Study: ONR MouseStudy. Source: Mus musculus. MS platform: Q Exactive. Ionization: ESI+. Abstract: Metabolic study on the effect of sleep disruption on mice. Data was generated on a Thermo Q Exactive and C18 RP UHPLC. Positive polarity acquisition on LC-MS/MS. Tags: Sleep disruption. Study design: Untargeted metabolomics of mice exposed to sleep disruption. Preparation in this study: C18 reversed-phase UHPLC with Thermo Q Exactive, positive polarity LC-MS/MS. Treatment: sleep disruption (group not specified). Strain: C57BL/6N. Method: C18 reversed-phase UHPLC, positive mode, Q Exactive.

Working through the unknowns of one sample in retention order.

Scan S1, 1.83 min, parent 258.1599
strong [> 15 %]: 109.0760 [C6H9N2+]	120.0807 [C8H10N+]	126.1026 [C6H12N3+]	258.1597 [C15H20N3O+ (precursor)] | weak [≤ 15 %]: 70.0655 [C4H8N+]	72.0809 [C4H10N+]	86.0966 [C5H12N+]	105.0699 [C8H9+]	126.0219	130.0651 [C9H8N+]
Result: Ion C15H20N3O+, likely [M+H]+ of C15H19N3O; structure open.

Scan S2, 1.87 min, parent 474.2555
strong [> 15 %]: 70.0654 [C4H8N+]	72.0811 [C4H10N+]	84.0447 [C4H6NO+]	84.0809 [C5H10N+]	86.0965 [C5H12N+]	110.0711 [C5H8N3+]	129.1024 [C6H13N2O+]	158.9965	175.1194 [C6H15N4O2+] | weak [≤ 15 %]: 155.0815 [C7H11N2O2+]
Result: Ion C20H36N5O8+, likely [M+H]+ of C20H35N5O8; structure open. A better scan would help confirm this.

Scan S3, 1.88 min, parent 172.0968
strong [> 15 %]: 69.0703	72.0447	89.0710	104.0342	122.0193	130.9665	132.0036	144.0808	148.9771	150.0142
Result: Tentative composition C8H14NO3+. Some main peaks are unassigned, so the spectrum may be mixed.

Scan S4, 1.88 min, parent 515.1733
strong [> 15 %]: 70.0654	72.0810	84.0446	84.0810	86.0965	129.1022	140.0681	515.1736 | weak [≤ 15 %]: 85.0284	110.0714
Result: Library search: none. No confident formula. Low-mass fragments fit 86.0965 C5H12N+, 85.0284 C4H5O2+, 84.0810 C5H10N+, 84.0446 C4H6NO+, 72.0810 C4H10N+, 70.0654 C4H8N+. Often a marker: 86.0965 (leucine or isoleucine immonium), 84.0810 (lysine or pipecolate immonium), 84.0446 (glutamate or glutamine fragment); isomers are possible.

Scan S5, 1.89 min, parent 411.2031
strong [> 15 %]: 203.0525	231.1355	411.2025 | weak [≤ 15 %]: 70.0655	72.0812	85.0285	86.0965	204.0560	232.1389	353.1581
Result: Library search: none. No confident formula. Low-mass fragments fit 86.0965 C5H12N+, 85.0285 C4H5O2+, 70.0655 C4H8N+.

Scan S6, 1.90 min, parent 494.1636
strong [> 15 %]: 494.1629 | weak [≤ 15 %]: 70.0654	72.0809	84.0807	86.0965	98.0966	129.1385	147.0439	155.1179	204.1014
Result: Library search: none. No confident formula. Low-mass fragments fit 129.1385 C7H17N2+, 98.0966 C6H12N+, 86.0965 C5H12N+, 84.0807 C5H10N+, 72.0809 C4H10N+, 70.0654 C4H8N+. Often a marker: 86.0965 (leucine or isoleucine immonium), 84.0807 (lysine or pipecolate immonium), 70.0654 (proline immonium); isomers are possible.

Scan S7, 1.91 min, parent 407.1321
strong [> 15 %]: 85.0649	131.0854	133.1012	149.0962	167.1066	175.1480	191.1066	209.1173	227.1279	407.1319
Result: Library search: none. Formula candidates: C14H24N4O8P+, score 0.15. Low-mass fragments fit 133.1012 C10H13+, 131.0854 C10H11+.

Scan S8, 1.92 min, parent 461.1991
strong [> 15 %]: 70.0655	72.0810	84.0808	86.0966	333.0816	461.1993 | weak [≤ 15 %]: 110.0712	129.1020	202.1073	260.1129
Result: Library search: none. No confident formula. Low-mass fragments fit 86.0966 C5H12N+, 84.0808 C5H10N+, 72.0810 C4H10N+, 70.0655 C4H8N+. Often a marker: 86.0966 (leucine or isoleucine immonium), 84.0808 (lysine or pipecolate immonium), 70.0655 (proline immonium); isomers are possible.

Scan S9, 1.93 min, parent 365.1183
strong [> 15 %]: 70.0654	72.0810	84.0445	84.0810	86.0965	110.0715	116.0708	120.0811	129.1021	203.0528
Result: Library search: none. No confident formula. Low-mass fragments fit 120.0811 C8H10N+, 116.0708 C5H10NO2+, 86.0965 C5H12N+, 84.0810 C5H10N+, 84.0445 C4H6NO+, 72.0810 C4H10N+, 70.0654 C4H8N+. Often a marker: 120.0811 (phenylalanine immonium), 86.0965 (leucine or isoleucine immonium), 84.0810 (lysine or pipecolate immonium); isomers are possible.

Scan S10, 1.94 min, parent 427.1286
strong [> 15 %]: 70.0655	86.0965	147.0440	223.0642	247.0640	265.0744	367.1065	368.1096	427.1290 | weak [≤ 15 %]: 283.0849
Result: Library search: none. Formula candidates: C17H23N4O7S+, score 0.13. Precursor loses C2H4O2 to 367.1065, C6H10O5 to 265.0744, C6H12O6 to 247.0640. Low-mass fragments fit 86.0965 C5H12N+, 70.0655 C4H8N+. Often a marker: 86.0965 (leucine or isoleucine immonium), 70.0655 (proline immonium); isomers are possible.

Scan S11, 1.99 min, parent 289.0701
strong [> 15 %]: 149.0233 [C8H5O3+]	215.0701 [C13H11O3+ (C2H2O3 lost)]	243.0649 [C14H11O4+ (CH2O2 lost)]	244.0683	271.0596 [C15H11O5+ (H2O lost)] | weak [≤ 15 %]: 107.0490 [C7H7O+]	150.0265	153.0180 [C7H5O4+]	216.0738	272.0628
Result: [M+H]+ of C15H12O6; best candidate, uncertain: Dihydrokaempferol, O=C1c2c(O)cc(O)cc2OC(c2ccc(O)cc2)C1O. Class: Flavonoids.
Structure candidates for C15H12O6 [M+H]+, most likely first: Dihydrokaempferol, O=C1c2c(O)cc(O)cc2OC(c2ccc(O)cc2)C1O 0.59; something else 0.41

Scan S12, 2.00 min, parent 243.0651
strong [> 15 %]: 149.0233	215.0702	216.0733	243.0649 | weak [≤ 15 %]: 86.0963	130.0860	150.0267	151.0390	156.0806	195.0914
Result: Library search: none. No confident formula. Precursor loses CO to 215.0702. Low-mass fragments fit 86.0963 C5H12N+.

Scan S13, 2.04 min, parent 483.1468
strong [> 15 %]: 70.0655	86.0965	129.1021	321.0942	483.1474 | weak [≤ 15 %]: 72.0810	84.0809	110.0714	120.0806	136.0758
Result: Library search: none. No confident formula. Precursor loses C6H10O5 to 321.0942. Low-mass fragments fit 120.0806 C8H10N+, 86.0965 C5H12N+, 84.0809 C5H10N+, 72.0810 C4H10N+, 70.0655 C4H8N+. Often a marker: 120.0806 (phenylalanine immonium), 86.0965 (leucine or isoleucine immonium), 84.0809 (lysine or pipecolate immonium); isomers are possible.

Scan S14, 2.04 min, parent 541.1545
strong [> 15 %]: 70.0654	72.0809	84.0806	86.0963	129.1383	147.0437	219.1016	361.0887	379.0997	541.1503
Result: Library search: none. Formula candidates: C19H26N8O9P+, score 0.13. Low-mass fragments fit 129.1383 C7H17N2+, 86.0963 C5H12N+, 84.0806 C5H10N+, 72.0809 C4H10N+, 70.0654 C4H8N+. Often a marker: 86.0963 (leucine or isoleucine immonium), 84.0806 (lysine or pipecolate immonium), 70.0654 (proline immonium); isomers are possible.

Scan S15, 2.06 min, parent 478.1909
strong [> 15 %]: 70.0654	85.0285 [C4H5O2+]	86.0966	97.0285 [C5H5O2+]	109.0282 [C6H5O2+]	127.0390 [C6H7O3+]	167.0705 [C9H11O3+]	177.0546 [C10H9O3+]	209.0808 [C11H13O4+]	213.1124 [C11H17O4+]
Result: Tentative composition C20H32NO12+. A better scan would help confirm this.

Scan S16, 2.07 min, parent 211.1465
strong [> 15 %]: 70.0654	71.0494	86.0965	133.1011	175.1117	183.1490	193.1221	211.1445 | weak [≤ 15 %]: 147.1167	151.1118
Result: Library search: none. No confident formula. Low-mass fragments fit 147.1167 C11H15+, 133.1011 C10H13+.

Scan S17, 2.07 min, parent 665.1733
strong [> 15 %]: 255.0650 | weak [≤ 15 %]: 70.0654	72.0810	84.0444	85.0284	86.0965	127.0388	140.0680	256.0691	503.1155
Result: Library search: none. No confident formula. Low-mass fragments fit 86.0965 C5H12N+, 85.0284 C4H5O2+, 72.0810 C4H10N+, 70.0654 C4H8N+.

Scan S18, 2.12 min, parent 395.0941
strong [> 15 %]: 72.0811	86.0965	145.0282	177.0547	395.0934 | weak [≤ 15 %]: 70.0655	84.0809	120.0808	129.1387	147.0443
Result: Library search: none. Formula candidates: C17H20ClN4O3S+, score 0.12. Low-mass fragments fit 129.1387 C7H17N2+, 120.0808 C8H10N+, 86.0965 C5H12N+, 84.0809 C5H10N+, 72.0811 C4H10N+, 70.0655 C4H8N+. Often a marker: 86.0965 (leucine or isoleucine immonium); isomers are possible.

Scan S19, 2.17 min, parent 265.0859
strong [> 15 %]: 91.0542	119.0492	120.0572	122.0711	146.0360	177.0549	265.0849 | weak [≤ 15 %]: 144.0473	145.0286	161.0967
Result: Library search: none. No confident formula. Low-mass fragments fit 122.0711 C6H8N3+, 91.0542 C7H7+. Often a marker: 91.0542 (benzyl or tropylium); isomers are possible.

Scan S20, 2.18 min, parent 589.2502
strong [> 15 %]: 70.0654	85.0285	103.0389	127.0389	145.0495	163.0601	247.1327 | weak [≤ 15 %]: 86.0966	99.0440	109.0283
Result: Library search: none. No confident formula. Low-mass fragments fit 103.0389 C4H7O3+, 86.0966 C5H12N+, 85.0285 C4H5O2+, 70.0654 C4H8N+. Often a marker: 70.0654 (proline immonium); isomers are possible.

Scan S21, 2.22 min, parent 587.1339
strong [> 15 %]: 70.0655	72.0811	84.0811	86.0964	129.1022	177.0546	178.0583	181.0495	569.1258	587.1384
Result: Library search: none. Formula candidates: C23H27N2O16+, score 0.48. Precursor loses H2O to 569.1258. Low-mass fragments fit 86.0964 C5H12N+, 84.0811 C5H10N+, 72.0811 C4H10N+, 70.0655 C4H8N+. Often a marker: 86.0964 (leucine or isoleucine immonium), 84.0811 (lysine or pipecolate immonium), 70.0655 (proline immonium); isomers are possible.

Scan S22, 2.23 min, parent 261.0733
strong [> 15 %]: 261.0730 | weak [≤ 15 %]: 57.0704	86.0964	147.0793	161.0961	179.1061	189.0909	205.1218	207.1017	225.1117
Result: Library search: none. No confident formula. Low-mass fragments fit 86.0964 C5H12N+, 57.0704 C4H9+. Often a marker: 86.0964 (leucine or isoleucine immonium); isomers are possible.

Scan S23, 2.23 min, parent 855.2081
strong [> 15 %]: 277.0467 [C15H10NaO4+]	439.1001	440.1044 | weak [≤ 15 %]: 70.0655	162.0550	207.0651	278.0502	317.0122	439.1550	440.1602
Result: Ion formula C42H40NaO18+; adduct and structure open. A better scan would help confirm this.

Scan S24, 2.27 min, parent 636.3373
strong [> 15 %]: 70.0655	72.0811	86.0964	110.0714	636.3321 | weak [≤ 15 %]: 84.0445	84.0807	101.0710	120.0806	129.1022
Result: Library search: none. No confident formula. Low-mass fragments fit 120.0806 C8H10N+, 101.0710 C4H9N2O+, 86.0964 C5H12N+, 84.0807 C5H10N+, 84.0445 C4H6NO+, 72.0811 C4H10N+, 70.0655 C4H8N+. Often a marker: 86.0964 (leucine or isoleucine immonium), 70.0655 (proline immonium); isomers are possible.

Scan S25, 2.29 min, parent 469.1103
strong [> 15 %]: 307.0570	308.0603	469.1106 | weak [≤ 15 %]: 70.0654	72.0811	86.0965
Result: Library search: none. Formula candidates: C19H21N2O12+, score 0.09. Precursor loses C6H10O5 to 307.0570.

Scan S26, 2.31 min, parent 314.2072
strong [> 15 %]: 172.1080 [C7H14N3O2+]	314.2067 [C15H28N3O4+ (precursor)] | weak [≤ 15 %]: 70.0653	84.0556 [C3H6N3+]	86.0965 [C5H12N+]	120.0801	151.0391 [C8H7O3+]	173.1120	225.0759	268.0957
Result: Ion C15H28N3O4+, likely [M+H]+ of C15H27N3O4; structure open.
Structure candidates for C15H27N3O4 [M+H]+, most likely first: CC(C)=CCCC(C(=O)O)C1CN(CC(O)CCO)C(=N)N1 0.46; something else 0.54

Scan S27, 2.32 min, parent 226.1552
strong [> 15 %]: 84.0558 [C3H6N3+]	226.1551 [C11H20N3O2+ (precursor)] | weak [≤ 15 %]: 123.1168 [C9H15+]	147.0439	149.0957 [C10H13O+ (CH7N3O lost)]	163.0390	167.0703	167.1065 [C10H15O2+ (CH5N3 lost)]	207.0654	208.1443 [C11H18N3O+ (H2O lost)]
Result: Ion C11H20N3O2+, likely [M+H]+ of C11H19N3O2; structure open.
Structure candidates for C11H19N3O2 [M+H]+, most likely first: CC(C)=CCCC(C(=O)O)C1CNC(N)=N1 0.18; CC1CCCC(C2CNC(N)=N2)C(=O)OC1 0.05; something else 0.77

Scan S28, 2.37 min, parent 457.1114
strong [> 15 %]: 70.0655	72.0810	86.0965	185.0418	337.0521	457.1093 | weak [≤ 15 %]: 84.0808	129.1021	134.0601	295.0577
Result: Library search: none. No confident formula. Precursor loses C6H10O5 to 295.0577. Low-mass fragments fit 86.0965 C5H12N+, 84.0808 C5H10N+, 72.0810 C4H10N+, 70.0655 C4H8N+. Often a marker: 86.0965 (leucine or isoleucine immonium), 84.0808 (lysine or pipecolate immonium), 70.0655 (proline immonium); isomers are possible.

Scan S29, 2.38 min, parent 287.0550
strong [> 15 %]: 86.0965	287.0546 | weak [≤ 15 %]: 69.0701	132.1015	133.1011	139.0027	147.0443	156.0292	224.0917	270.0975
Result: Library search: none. No confident formula. Low-mass fragments fit 86.0965 C5H12N+, 69.0701 C5H9+. Often a marker: 86.0965 (leucine or isoleucine immonium); isomers are possible.

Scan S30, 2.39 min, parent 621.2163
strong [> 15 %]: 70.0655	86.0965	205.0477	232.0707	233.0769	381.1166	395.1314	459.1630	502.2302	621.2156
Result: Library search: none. No confident formula. Precursor loses C6H10O5 to 459.1630. Low-mass fragments fit 86.0965 C5H12N+, 70.0655 C4H8N+. Often a marker: 86.0965 (leucine or isoleucine immonium), 70.0655 (proline immonium); isomers are possible.
